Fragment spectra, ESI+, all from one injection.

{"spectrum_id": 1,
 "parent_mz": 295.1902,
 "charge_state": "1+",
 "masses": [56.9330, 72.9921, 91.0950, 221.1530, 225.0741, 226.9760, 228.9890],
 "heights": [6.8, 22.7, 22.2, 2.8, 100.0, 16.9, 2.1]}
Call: Reads as siloxane background ion. A better scan would help confirm this. tR 57 s.

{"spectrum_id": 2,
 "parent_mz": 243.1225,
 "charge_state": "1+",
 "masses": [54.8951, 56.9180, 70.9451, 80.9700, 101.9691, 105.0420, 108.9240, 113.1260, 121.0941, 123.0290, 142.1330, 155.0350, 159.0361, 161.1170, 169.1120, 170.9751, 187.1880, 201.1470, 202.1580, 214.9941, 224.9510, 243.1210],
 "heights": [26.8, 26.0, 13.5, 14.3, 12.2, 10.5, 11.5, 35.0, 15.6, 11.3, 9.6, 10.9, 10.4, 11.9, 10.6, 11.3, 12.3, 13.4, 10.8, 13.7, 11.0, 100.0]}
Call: Tentative composition C12H19O5+. This ion alone may not settle the call. Much of the strong signal is not assigned to this ion. tR 56 s.

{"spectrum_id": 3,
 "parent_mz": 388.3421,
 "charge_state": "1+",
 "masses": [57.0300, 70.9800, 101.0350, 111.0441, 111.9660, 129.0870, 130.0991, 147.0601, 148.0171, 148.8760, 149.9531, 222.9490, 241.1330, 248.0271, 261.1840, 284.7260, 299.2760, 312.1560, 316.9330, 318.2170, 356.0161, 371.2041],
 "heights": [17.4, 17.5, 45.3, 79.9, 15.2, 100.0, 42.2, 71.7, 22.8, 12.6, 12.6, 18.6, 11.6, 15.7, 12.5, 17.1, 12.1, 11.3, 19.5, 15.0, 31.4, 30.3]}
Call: Tentative composition C22H46NO4+. Much of the strong signal is not assigned to this ion. tR 58 s.

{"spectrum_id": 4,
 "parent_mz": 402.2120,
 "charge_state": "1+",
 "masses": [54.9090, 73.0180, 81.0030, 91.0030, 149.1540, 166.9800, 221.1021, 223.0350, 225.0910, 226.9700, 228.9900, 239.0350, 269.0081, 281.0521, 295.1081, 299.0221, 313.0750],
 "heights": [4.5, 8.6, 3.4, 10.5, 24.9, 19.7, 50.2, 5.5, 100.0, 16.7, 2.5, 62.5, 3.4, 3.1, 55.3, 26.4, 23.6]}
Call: Reads as siloxane background ion. A better scan would help confirm this. tR 57 s.

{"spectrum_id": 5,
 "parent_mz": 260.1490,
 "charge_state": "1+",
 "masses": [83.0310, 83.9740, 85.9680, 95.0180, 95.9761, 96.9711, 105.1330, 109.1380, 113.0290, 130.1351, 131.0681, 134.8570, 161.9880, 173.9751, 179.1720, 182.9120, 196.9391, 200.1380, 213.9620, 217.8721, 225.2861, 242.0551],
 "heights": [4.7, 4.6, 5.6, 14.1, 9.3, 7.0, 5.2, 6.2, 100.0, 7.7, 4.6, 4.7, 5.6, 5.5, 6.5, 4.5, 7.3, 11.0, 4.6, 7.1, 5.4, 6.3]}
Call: Tentative composition C12H22NO5+. A better scan would help confirm this. Much of the strong signal is not assigned to this ion. tR 56 s.

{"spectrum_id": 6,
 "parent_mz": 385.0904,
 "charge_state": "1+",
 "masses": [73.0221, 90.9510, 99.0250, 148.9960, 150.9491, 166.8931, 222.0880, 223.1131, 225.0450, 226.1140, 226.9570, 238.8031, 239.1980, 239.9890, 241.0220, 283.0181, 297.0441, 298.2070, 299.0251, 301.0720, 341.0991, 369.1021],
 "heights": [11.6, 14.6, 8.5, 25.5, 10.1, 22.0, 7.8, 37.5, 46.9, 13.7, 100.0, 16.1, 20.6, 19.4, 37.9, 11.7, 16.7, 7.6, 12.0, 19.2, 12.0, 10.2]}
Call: Reads as siloxane background ion. A better scan would help confirm this. tR 58 s.

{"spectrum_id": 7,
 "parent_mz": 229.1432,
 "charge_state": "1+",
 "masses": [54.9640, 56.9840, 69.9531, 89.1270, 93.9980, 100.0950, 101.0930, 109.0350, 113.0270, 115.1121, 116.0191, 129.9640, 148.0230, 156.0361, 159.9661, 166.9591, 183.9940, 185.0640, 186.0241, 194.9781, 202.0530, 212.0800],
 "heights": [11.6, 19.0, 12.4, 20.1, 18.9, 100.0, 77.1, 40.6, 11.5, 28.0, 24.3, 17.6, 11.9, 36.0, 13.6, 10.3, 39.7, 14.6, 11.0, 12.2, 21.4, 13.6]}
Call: Tentative composition C12H21O4+. This ion alone may not settle the call. Much of the strong signal is not assigned to this ion. tR 58 s.

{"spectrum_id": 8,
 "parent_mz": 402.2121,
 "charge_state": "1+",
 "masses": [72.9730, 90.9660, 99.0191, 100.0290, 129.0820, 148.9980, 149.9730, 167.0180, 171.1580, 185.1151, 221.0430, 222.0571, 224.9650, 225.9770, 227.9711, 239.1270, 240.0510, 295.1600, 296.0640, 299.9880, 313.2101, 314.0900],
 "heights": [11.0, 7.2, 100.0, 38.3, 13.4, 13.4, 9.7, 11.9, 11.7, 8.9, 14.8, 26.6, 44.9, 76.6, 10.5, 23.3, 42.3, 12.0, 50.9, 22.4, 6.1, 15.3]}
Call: Reads as siloxane background ion. A better scan would help confirm this. tR 59 s.

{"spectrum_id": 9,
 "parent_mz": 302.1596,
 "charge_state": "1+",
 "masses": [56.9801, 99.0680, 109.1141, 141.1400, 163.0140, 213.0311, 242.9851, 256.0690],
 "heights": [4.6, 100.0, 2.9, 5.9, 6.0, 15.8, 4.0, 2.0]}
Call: Tentative composition C14H24NO6+. A better scan would help confirm this. tR 58 s.

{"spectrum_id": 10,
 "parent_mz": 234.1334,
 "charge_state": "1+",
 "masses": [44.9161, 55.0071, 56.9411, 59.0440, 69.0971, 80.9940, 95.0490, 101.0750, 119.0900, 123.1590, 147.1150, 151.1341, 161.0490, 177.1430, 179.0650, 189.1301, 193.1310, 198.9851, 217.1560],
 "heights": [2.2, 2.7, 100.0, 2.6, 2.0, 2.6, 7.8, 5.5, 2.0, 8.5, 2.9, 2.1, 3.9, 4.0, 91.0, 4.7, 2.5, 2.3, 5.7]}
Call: Tentative composition C10H20NO5+. This ion alone may not settle the call. Much of the strong signal is not assigned to this ion. tR 58 s.

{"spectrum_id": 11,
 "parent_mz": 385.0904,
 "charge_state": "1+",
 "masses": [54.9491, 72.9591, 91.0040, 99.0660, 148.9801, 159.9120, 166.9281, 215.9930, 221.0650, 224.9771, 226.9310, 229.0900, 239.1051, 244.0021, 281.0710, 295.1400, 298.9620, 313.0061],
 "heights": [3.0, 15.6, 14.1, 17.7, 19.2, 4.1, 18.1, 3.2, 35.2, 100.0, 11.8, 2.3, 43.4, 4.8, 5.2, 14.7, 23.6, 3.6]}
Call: Reads as siloxane background ion. A better scan would help confirm this. tR 56 s.

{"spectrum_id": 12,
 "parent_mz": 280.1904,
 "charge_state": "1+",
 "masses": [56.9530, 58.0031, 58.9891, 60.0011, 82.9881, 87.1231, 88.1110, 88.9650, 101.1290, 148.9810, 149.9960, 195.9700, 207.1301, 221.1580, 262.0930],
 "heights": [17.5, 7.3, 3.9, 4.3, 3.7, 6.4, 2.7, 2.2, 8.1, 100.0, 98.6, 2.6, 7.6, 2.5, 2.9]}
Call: Tentative composition C16H26NO3+. A better scan would help confirm this. Much of the strong signal is not assigned to this ion. tR 58 s.

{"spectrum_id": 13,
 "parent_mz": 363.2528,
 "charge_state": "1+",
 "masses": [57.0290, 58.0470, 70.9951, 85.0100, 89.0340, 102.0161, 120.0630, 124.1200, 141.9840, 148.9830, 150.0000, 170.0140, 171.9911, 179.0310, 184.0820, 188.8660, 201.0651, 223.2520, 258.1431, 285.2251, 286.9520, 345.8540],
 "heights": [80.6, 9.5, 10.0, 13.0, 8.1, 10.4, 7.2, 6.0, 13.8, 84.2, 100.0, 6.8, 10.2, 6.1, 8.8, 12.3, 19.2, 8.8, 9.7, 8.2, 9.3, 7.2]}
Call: Tentative composition C22H35O4+. Much of the strong signal is not assigned to this ion. tR 57 s.

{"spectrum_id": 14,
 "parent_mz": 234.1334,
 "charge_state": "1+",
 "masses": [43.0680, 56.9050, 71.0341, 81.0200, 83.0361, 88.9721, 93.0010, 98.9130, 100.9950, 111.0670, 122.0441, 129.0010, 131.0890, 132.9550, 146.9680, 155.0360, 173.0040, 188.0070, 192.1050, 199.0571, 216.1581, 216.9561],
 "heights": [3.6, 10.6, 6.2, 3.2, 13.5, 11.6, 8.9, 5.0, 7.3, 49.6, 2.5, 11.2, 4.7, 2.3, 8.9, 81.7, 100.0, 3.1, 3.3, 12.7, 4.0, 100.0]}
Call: Tentative composition C10H20NO5+. This ion alone may not settle the call. Much of the strong signal is not assigned to this ion. tR 56 s.

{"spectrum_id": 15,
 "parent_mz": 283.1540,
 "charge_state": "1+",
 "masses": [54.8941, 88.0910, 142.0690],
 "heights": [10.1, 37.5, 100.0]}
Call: Tentative composition C15H23O5+. This ion alone may not settle the call. Much of the strong signal is not assigned to this ion. tR 58 s.

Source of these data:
Source: Homo sapiens
Mass spectrometer: Orbitrap Eclipse
Preparation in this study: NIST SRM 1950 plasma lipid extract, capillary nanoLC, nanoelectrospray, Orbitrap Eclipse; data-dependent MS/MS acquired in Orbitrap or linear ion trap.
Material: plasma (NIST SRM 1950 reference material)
Method: MS/MS in quadrupole linear ion trap
Study: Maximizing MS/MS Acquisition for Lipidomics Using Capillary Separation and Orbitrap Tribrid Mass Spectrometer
Keywords: lipidomics, nanoLC, tribrid instrument
